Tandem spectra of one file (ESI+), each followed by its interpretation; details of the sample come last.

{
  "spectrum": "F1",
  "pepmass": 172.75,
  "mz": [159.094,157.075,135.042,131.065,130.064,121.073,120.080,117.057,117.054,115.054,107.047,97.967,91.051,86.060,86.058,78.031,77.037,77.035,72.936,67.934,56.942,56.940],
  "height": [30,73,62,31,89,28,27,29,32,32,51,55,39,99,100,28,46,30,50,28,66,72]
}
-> No formula scored well. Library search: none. Retention time: 658 s.

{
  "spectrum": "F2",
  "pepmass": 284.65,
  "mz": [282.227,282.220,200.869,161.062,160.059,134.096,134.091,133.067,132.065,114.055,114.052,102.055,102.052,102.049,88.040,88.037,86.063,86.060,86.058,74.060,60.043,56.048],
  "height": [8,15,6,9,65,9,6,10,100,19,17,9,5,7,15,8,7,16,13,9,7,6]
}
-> Fragments with one fitting formula: 74.060 C3H8NO+. No formula scored well. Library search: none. Retention time: 658 s.

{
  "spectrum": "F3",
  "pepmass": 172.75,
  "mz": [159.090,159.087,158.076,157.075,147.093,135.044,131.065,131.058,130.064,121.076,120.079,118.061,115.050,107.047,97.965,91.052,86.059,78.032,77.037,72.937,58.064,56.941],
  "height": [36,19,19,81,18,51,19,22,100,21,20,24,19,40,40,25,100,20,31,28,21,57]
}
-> No formula scored well. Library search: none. Retention time: 659 s.

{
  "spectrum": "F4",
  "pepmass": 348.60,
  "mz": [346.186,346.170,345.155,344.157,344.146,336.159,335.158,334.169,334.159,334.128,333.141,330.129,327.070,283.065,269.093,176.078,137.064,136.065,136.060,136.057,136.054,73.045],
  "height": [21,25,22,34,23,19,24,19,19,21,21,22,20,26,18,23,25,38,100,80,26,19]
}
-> No formula scored well. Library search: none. Retention time: 659 s.

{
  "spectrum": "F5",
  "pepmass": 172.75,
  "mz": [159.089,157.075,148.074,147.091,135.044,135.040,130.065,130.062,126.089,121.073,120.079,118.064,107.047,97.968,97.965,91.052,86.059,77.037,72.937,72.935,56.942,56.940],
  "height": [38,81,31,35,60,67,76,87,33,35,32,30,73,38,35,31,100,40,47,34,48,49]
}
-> No formula scored well. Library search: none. Retention time: 659 s.

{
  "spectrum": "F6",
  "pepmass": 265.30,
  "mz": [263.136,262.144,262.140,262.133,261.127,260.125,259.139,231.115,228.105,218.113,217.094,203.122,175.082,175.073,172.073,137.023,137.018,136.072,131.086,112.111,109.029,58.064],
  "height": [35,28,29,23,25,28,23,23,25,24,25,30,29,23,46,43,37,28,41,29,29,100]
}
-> No formula scored well. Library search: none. Retention time: 659 s.

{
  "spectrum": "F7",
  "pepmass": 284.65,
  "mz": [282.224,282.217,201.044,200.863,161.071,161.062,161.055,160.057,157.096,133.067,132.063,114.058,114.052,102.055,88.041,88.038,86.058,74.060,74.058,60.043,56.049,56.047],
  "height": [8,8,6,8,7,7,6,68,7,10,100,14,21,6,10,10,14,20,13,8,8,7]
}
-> Fragments with one fitting formula: 74.060 C3H8NO+, 56.049 C3H6N+. No formula scored well. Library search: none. Retention time: 659 s.

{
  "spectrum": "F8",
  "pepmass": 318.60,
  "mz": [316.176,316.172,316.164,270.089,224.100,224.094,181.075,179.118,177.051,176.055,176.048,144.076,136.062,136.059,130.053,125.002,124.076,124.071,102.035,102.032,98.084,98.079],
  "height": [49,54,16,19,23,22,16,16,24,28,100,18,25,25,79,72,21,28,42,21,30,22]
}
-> No formula scored well. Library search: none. Retention time: 659 s.

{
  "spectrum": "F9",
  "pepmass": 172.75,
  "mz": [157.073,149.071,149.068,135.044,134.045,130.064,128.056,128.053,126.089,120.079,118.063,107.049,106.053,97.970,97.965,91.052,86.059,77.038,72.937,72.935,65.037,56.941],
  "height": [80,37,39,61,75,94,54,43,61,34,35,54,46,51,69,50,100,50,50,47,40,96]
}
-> No formula scored well. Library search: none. Retention time: 660 s.

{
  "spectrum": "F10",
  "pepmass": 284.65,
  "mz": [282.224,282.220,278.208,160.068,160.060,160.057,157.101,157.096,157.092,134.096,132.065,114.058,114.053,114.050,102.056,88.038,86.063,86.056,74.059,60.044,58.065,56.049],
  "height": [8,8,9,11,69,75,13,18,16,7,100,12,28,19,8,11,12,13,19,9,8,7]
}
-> Fragments with one fitting formula: 58.065 C3H8N+, 56.049 C3H6N+. No formula scored well. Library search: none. Retention time: 660 s.

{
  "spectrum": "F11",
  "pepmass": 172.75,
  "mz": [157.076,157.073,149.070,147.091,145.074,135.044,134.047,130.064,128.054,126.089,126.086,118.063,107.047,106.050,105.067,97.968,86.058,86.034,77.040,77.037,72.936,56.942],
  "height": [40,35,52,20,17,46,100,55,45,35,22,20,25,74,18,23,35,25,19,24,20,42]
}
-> No formula scored well. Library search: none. Retention time: 661 s.

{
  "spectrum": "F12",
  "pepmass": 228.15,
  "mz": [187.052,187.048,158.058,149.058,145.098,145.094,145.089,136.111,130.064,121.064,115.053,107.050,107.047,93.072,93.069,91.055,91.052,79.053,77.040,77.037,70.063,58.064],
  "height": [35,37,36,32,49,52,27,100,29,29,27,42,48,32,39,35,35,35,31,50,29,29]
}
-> No formula scored well. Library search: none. Retention time: 661 s.

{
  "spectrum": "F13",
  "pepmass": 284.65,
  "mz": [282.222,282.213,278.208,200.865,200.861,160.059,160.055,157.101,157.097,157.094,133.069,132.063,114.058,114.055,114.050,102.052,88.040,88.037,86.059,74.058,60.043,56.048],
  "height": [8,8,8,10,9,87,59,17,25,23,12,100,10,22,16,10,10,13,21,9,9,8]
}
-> No formula scored well. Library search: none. Retention time: 661 s.

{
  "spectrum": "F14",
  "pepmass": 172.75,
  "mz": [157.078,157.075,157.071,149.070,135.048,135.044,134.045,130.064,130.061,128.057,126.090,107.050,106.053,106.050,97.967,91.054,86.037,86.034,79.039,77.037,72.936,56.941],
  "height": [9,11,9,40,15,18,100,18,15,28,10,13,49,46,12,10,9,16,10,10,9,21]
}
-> No formula scored well. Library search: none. Retention time: 661 s.

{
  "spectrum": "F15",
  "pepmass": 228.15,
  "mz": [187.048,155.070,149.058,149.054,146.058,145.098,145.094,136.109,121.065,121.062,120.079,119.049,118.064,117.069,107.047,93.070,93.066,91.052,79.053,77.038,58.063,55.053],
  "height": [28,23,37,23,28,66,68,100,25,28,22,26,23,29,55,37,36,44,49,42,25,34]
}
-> Fragments with one fitting formula: 93.070 C7H9+, 77.038 C6H5+. No formula scored well. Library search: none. Retention time: 661 s.

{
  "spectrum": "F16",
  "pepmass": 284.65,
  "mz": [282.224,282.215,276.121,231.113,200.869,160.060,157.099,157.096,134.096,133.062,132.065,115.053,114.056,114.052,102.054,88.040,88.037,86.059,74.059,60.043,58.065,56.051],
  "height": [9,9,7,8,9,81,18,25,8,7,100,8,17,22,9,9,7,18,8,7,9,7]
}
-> Fragments with one fitting formula: 58.065 C3H8N+. No formula scored well. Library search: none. Retention time: 661 s.

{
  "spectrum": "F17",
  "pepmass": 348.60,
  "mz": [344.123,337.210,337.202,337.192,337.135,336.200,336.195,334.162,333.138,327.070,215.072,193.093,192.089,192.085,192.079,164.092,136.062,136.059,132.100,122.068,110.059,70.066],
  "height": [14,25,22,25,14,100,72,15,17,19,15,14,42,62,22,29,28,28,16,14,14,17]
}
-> Fragments with one fitting formula: 136.062 C5H6N5+, 70.066 C4H8N+. No formula scored well. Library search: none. Retention time: 662 s.

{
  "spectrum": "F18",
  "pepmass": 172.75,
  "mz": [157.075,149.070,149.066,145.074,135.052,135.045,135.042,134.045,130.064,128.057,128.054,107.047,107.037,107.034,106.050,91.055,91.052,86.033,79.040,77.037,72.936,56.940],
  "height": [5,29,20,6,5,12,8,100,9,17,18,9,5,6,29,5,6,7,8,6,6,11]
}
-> No formula scored well. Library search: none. Retention time: 662 s.

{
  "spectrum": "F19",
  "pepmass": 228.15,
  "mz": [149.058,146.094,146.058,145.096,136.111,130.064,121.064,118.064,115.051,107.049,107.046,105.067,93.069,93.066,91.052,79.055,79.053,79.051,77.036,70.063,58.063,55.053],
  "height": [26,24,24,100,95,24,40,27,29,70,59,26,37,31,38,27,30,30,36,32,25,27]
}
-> No formula scored well. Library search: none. Retention time: 662 s.

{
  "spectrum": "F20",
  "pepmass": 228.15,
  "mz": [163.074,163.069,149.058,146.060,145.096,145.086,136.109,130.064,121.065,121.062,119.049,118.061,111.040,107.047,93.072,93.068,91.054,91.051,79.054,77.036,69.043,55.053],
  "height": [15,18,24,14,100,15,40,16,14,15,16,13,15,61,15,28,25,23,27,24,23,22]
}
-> Fragments with one fitting formula: 79.054 C6H7+. No formula scored well. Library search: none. Retention time: 663 s.

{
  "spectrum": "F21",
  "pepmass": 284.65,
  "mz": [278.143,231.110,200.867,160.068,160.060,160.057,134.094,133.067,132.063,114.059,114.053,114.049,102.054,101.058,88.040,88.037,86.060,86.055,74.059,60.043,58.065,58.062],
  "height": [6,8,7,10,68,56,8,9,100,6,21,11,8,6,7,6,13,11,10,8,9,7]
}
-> Fragments with one fitting formula: 58.065 C3H8N+. No formula scored well. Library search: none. Retention time: 663 s.

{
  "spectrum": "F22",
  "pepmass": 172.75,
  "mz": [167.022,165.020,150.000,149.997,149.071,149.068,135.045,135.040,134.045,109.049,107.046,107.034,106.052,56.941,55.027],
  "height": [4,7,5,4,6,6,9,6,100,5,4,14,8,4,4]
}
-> No formula scored well. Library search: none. Retention time: 663 s.

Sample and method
Source given for the study: Water
Material: river water passive sampler extract
Method: in-house method, reversed-phase LC-HRMS
MassIVE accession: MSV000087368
